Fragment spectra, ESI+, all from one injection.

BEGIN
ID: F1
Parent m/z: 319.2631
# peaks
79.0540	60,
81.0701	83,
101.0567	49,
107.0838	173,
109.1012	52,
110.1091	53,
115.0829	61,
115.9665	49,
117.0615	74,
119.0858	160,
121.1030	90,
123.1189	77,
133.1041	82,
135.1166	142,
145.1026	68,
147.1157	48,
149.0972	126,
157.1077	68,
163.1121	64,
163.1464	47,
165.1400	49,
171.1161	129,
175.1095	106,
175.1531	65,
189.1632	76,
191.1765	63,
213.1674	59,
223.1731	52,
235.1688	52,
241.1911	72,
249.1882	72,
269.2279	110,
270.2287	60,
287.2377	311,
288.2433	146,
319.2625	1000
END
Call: Composition C21H35O2+; not identified further. tR 11.5 min.

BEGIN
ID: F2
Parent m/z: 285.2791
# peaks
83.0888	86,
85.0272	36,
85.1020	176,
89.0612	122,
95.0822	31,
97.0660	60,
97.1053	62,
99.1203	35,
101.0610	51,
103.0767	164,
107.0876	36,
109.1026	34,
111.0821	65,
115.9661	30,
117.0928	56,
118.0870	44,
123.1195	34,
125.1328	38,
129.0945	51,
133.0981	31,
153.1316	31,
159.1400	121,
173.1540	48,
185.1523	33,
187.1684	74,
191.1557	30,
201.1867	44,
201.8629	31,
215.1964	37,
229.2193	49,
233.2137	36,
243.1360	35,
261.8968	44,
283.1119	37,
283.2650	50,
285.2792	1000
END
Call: C18H37O2+; most likely C18H36O2 as [M+H]+. No structure assigned. tR 11.6 min.

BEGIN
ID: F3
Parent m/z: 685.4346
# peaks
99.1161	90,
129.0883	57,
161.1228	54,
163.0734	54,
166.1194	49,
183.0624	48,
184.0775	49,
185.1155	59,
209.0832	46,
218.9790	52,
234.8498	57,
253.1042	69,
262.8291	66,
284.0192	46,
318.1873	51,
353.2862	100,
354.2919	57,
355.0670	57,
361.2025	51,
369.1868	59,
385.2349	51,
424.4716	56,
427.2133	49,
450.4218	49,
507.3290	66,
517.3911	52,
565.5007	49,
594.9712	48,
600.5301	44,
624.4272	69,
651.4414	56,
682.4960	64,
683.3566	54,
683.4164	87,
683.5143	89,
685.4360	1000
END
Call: Tentative composition C42H63NaO4P+. Another ion of the same compound would help confirm this. tR 11.3 min.

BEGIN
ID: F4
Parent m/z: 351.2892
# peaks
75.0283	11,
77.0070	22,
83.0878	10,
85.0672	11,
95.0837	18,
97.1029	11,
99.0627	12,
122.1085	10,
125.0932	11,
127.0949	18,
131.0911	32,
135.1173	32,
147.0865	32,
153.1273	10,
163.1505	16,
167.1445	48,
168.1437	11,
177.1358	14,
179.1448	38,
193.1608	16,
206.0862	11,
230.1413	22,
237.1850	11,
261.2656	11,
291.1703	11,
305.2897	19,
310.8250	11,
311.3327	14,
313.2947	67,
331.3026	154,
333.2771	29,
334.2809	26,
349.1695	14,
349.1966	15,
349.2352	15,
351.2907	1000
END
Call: Tentative composition C22H39O3+. tR 11.2 min.

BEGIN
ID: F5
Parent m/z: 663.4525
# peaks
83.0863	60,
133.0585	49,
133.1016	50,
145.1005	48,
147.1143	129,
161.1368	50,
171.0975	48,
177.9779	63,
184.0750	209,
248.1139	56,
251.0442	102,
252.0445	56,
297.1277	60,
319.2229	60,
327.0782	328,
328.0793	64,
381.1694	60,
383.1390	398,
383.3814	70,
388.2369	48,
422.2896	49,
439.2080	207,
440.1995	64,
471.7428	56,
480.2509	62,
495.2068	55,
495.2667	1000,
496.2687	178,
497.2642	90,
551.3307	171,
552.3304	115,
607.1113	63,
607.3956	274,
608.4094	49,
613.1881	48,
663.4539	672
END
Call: C42H64O4P+; most likely C42H63O4P as [M+H]+. No structure assigned. Class: Organic phosphoric acids and derivatives. tR 11.4 min.
Chance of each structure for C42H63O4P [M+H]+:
- Tris(2,4-di-tert-butylphenyl)phosphate, CC(C)(C)c1ccc(OP(=O)(Oc2ccc(C(C)(C)C)cc2C(C)(C)C)Oc2ccc(C(C)(C)C)cc2C(C)(C)C)c(C(C)(C)C)c1 (20%)
- tris(2,6-ditert-butylphenyl) phosphate, CC(C)(C)c1cccc(C(C)(C)C)c1OP(=O)(Oc1c(C(C)(C)C)cccc1C(C)(C)C)Oc1c(C(C)(C)C)cccc1C(C)(C)C (5%)
- tris(2,5-ditert-butylphenyl) phosphate, CC(C)(C)c1ccc(C(C)(C)C)c(OP(=O)(Oc2cc(C(C)(C)C)ccc2C(C)(C)C)Oc2cc(C(C)(C)C)ccc2C(C)(C)C)c1 (3%)
- other (72%)
Assigned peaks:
- m/z 83.0863 C6H11+
- m/z 133.1016 C10H13+
- m/z 327.0782 C18H16O4P+
- m/z 439.2080 C26H32O4P+
- m/z 495.2667 C30H40O4P+
- m/z 551.3307 C34H48O4P+
- m/z 607.3956 C38H56O4P+
- m/z 663.4539 precursor

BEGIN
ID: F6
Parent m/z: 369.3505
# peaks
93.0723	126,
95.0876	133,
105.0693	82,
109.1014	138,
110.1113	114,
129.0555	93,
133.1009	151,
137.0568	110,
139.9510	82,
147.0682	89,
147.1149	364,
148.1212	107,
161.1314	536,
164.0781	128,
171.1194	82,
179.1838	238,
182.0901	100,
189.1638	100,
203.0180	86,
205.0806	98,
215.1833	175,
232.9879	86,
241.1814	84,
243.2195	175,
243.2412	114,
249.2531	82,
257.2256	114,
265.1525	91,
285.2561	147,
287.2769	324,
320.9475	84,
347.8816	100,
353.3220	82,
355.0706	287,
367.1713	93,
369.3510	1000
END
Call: Composition C27H45+; not identified further. A better scan would help confirm this. tR 11.4 min.

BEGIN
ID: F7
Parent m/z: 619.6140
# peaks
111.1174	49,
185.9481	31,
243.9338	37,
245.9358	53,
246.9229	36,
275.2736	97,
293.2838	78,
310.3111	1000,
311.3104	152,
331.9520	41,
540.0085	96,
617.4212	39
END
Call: Tentative composition C40H79N2O2+. tR 11.1 min.
Assigned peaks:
- m/z 111.1174 C8H15+
- m/z 275.2736 C20H35+
- m/z 293.2838 C20H37O+
- m/z 310.3111 C20H40NO+

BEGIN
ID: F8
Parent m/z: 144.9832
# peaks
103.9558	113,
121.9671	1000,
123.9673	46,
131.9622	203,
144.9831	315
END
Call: Probably not a sample metabolite as such: chromium adduct ion, CrC2H7NO3+. tR 11.3 min.

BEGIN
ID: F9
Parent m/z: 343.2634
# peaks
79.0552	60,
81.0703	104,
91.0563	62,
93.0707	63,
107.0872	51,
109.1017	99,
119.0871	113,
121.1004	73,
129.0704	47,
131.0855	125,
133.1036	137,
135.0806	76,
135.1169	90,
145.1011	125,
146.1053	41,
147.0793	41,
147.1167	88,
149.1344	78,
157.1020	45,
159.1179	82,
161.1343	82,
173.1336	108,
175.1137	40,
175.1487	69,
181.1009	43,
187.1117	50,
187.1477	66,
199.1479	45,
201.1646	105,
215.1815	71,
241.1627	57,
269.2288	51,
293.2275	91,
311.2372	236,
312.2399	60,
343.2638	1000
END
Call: Tentative composition C23H35O2+. tR 11.4 min.
Assigned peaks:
- m/z 79.0552 C6H7+
- m/z 81.0703 C6H9+
- m/z 93.0707 C7H9+
- m/z 107.0872 C8H11+
- m/z 109.1017 C8H13+
- m/z 119.0871 C9H11+
- m/z 121.1004 C9H13+
- m/z 129.0704 C10H9+
- m/z 131.0855 C10H11+
- m/z 135.0806 C9H11O+
- m/z 135.1169 C10H15+
- m/z 145.1011 C11H13+
- m/z 147.1167 C11H15+
- m/z 149.1344 C11H17+
- m/z 157.1020 C12H13+
- m/z 159.1179 C12H15+
- m/z 161.1343 C12H17+
- m/z 173.1336 C13H17+
- m/z 175.1137 C12H15O+
- m/z 175.1487 C13H19+
- m/z 181.1009 C14H13+
- m/z 187.1117 C13H15O+
- m/z 187.1477 C14H19+
- m/z 199.1479 C15H19+
- m/z 201.1646 C15H21+
- m/z 215.1815 C16H23+
- m/z 269.2288 C20H29+
- m/z 293.2275 C22H29+
- m/z 311.2372 C22H31O+
- m/z 343.2638 precursor

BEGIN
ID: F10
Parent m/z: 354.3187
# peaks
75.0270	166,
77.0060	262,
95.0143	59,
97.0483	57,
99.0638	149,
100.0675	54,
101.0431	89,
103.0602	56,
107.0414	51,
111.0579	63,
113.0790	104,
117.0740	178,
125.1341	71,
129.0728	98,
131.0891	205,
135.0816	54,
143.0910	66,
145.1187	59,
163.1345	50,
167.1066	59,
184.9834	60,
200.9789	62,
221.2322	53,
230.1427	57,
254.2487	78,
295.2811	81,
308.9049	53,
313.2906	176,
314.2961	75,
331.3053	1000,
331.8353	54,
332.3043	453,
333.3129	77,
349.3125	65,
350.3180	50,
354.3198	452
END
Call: Fragments with one fitting formula: 125.1341 C9H17+, 95.0143 C5H3O2+. tR 11.1 min.

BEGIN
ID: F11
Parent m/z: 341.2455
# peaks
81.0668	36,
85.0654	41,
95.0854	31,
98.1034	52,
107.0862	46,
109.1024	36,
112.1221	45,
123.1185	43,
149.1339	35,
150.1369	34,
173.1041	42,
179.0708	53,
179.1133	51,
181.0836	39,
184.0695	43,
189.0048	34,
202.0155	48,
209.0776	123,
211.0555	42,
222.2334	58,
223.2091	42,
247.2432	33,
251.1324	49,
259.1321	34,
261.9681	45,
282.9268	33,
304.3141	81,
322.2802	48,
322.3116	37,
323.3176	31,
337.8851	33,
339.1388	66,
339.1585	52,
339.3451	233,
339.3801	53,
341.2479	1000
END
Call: Composition C21H34NaO2+; not identified further. Another ion of the same compound would help confirm this. tR 11.5 min.

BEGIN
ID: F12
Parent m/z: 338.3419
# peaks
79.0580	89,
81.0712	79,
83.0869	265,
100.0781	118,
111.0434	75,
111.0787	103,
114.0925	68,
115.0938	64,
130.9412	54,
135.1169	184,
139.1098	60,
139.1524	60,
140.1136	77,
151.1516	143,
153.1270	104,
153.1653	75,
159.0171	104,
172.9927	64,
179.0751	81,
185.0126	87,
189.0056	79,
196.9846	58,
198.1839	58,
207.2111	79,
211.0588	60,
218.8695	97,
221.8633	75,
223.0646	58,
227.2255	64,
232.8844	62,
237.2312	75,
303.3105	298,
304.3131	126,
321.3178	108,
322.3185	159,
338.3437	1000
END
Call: Tentative composition C22H44NO+. tR 11.1 min.

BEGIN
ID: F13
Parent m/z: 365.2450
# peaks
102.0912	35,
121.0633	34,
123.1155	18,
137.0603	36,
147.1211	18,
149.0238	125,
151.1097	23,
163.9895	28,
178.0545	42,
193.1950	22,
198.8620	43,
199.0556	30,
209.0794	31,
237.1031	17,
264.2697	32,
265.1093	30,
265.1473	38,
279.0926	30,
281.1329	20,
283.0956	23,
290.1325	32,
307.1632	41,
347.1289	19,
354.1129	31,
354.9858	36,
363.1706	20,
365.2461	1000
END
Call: Tentative composition C23H34NaO2+. Another ion of the same compound would help confirm this. tR 11.4 min.

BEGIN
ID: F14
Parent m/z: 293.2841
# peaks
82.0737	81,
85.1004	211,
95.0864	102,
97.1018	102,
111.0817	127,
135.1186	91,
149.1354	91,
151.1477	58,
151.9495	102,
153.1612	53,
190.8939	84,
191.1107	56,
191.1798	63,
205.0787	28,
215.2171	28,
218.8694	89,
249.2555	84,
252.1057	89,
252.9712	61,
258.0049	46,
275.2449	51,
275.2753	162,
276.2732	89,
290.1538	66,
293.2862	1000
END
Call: C20H37O+; most likely C20H36O as [M+H]+. No structure assigned. tR 11.1 min.

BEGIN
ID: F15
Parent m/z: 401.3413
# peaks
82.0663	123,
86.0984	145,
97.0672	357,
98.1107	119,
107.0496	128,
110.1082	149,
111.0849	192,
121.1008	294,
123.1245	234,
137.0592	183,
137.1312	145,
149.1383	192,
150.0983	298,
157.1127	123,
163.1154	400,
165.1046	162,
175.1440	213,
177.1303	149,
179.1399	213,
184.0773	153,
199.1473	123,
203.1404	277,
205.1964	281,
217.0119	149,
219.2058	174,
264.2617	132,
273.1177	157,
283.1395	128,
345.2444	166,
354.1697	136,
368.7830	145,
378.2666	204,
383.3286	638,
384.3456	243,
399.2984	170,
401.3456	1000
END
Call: Tentative composition C27H45O2+. Some main peaks are unassigned, so the spectrum may be mixed. tR 11.3 min.

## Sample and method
Organism or sample type: Mus musculus
Mass spectrometer: maXis 4G
This injection: dose: undiluted; material: peripheral blood plasma; setting: germ-free; extract: methanol
Title: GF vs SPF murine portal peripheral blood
